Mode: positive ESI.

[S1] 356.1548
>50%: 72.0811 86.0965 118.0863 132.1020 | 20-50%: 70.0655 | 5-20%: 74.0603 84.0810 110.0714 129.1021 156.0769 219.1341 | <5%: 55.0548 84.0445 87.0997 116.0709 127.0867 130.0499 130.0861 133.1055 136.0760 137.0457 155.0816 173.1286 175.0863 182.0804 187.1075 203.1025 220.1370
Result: Fragments with one fitting formula: 156.0769 C6H10N3O2+, 132.1020 C6H14NO2+, 118.0863 C5H12NO2+, 110.0714 C5H8N3+, 86.0965 C5H12N+, 84.0810 C5H10N+, 74.0603 C3H8NO+, 72.0811 C4H10N+, 70.0655 C4H8N+. Retention time: 0.3 min.

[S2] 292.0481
>50%: 70.0655 [C4H8N+] 72.0811 [C4H10N+] 147.0442 [C9H7O2+] 159.0279 188.0014 [C6H6NO4S+] 204.1021 | 20-50%: 84.0446 [C4H6NO+] 84.0810 [C5H10N+] 86.0966 110.0714 116.0708 [C5H10NO2+] 129.1023 132.0115 [C4H6NO2S+] 158.0272 [C6H8NO2S+] 190.0170 [C6H8NO4S+] 218.0121 [C7H8NO5S+] 275.1754 292.0482 [C10H14NO7S+ precursor] | 5-20%: 60.0449 [C2H6NO+] 118.0865 120.0116 [C3H6NO2S+] 144.0115 [C5H6NO2S+] 146.0273 [C5H8NO2S+] 160.0067 [C5H6NO3S+] 172.0066 [C6H6NO3S+] 220.0275 [C7H10NO5S+] 232.0283 [C8H10NO5S+] 246.0427 [C9H12NO5S+]
Result: Ion formula probably C10H14NO7S+. This ion alone may not settle the call. Retention time: 0.4 min.

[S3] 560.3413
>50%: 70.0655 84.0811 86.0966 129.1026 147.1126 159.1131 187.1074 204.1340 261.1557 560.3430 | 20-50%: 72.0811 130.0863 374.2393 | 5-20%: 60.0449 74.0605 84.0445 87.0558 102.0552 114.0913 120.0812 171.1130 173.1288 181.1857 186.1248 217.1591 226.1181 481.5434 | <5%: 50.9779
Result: Fragments with one fitting formula: 173.1288 C8H17N2O2+, 171.1130 C8H15N2O2+, 159.1131 C7H15N2O2+, 147.1126 C6H15N2O2+, 130.0863 C6H12NO2+, 129.1026 C6H13N2O+, 120.0812 C8H10N+, 114.0913 C6H12NO+, 102.0552 C4H8NO2+, 87.0558 C3H7N2O+, 86.0966 C5H12N+, 84.0811 C5H10N+, 84.0445 C4H6NO+, 74.0605 C3H8NO+, 72.0811 C4H10N+, 70.0655 C4H8N+, 60.0449 C2H6NO+. Retention time: 0.7 min.

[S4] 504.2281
>50%: 70.0654 [C4H8N+] 84.0445 [C4H6NO+] 86.0965 [C5H12N+] | 20-50%: 72.0813 [C4H10N+] 102.0550 [C4H8NO2+] 129.1023 [C6H13N2O+] 132.1019 [C6H14NO2+] 195.0769 [C9H11N2O3+] 212.1047 [C11H16O4+•] 486.2180 [C20H32N5O9+] | 5-20%: 83.0607 [C4H7N2+] 84.0811 [C5H10N+] 88.0395 [C3H6NO2+] 110.0713 [C5H8N3+] 116.0709 [C5H10NO2+] 126.0549 [C6H8NO2+] 129.0662 [C5H9N2O2+] 201.1248 213.0871 [C9H13N2O4+] 213.1235 [C10H17N2O3+] 240.0961 241.0820 [C10H13N2O5+] 247.1290 [C10H19N2O5+] 258.1076 [C10H16N3O5+] 302.1001 310.1750 356.1104 373.1370
Result: C20H34N5O10+; most likely C20H33N5O10 as [M+H]+. No structure assigned. This scan alone may not settle the call. Retention time: 1.0 min.

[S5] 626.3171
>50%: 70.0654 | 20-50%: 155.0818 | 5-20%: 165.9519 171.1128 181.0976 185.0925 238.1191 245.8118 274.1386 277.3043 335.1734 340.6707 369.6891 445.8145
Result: Fragments with one fitting formula: 155.0818 C7H11N2O2+, 70.0654 C4H8N+. Retention time: 1.1 min.

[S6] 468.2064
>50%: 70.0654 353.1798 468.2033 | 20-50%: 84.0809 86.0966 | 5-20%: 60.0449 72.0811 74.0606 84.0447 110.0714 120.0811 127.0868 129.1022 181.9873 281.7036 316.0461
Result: Fragments with one fitting formula: 129.1022 C6H13N2O+, 127.0868 C6H11N2O+, 120.0811 C8H10N+, 110.0714 C5H8N3+, 86.0966 C5H12N+, 84.0809 C5H10N+, 84.0447 C4H6NO+, 74.0606 C3H8NO+, 72.0811 C4H10N+, 70.0654 C4H8N+, 60.0449 C2H6NO+. Ranked ion formulas (unconfirmed): C24H30N5O3S+, score 0.37. Retention time: 1.2 min.

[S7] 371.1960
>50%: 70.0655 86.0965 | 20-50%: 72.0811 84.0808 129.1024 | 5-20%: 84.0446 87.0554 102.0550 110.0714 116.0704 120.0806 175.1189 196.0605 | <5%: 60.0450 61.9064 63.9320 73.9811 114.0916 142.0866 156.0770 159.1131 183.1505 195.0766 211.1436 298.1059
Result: Ranked ion formulas (unconfirmed): C21H27N2O4+, score 0.52. If right, neutral C21H26N2O4, [M+H]+. Assuming C21H27N2O4+: peaks explained: 211.1436 C11H19N2O2+, 196.0605 C9H10NO4+, 159.1131 C7H15N2O2+, 142.0866 C7H12NO2+, 129.1024 C6H13N2O+, 120.0806 C8H10N+, 116.0704 C5H10NO2+, 102.0550 C4H8NO2+, 87.0554 C3H7N2O+, 86.0965 C5H12N+, 84.0808 C5H10N+, 84.0446 C4H6NO+, 72.0811 C4H10N+, 70.0655 C4H8N+. Retention time: 1.9 min.

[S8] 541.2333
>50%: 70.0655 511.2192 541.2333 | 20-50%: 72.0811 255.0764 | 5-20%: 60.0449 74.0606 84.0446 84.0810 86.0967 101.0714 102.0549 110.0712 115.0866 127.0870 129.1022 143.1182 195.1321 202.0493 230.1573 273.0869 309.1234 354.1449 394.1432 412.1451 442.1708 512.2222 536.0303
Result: Fragments with one fitting formula: 143.1182 C7H15N2O+, 129.1022 C6H13N2O+, 127.0870 C6H11N2O+, 115.0866 C5H11N2O+, 110.0712 C5H8N3+, 102.0549 C4H8NO2+, 101.0714 C4H9N2O+, 86.0967 C5H12N+, 84.0810 C5H10N+, 84.0446 C4H6NO+, 74.0606 C3H8NO+, 72.0811 C4H10N+, 70.0655 C4H8N+, 60.0449 C2H6NO+. Retention time: 2.0 min.
